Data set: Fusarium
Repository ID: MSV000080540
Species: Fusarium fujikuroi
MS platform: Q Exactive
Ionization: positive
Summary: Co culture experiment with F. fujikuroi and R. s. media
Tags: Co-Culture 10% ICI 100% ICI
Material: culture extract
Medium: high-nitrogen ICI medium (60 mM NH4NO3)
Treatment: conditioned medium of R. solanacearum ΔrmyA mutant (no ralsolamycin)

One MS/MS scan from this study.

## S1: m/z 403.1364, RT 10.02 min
[73.0658,20.9] [C4H9O+]; [90.0558,10.2]; [95.0863,11.3] [C7H11+]; [100.1127,20.1]; [101.0604,36.0] [C5H9O2+]; [105.0705,53.5] [C8H9+]; [109.0652,8.1] [C7H9O+]; [109.1016,9.4] [C8H13+]; [111.0445,32.8] [C6H7O2+]; [115.0757,17.6] [C6H11O2+]; [129.0551,30.2] [C6H9O3+]; [143.0706,100.0]; [151.0753,28.9] [C9H11O2+]; [155.1065,9.6] [C9H15O2+]; [171.0651,9.6] [C8H11O4+]; [171.1017,54.4] [C9H15O3+]; [199.0964,23.9] [C10H15O4+]; [213.1271,10.9]; [215.0683,15.0] [C11H12NaO3+]; [241.1221,11.9]; [255.1382,26.3]; [275.1277,33.2]; [283.1331,24.9]; [293.1393,12.7] [C16H21O5+]; [301.1429,8.6]; [315.1202,23.8] [C16H20NaO5+]; [324.1605,11.7]; [403.1331,30.9]
What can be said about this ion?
Best ion formula, uncertain: C19H24NaO8+. Confidence 0.53.
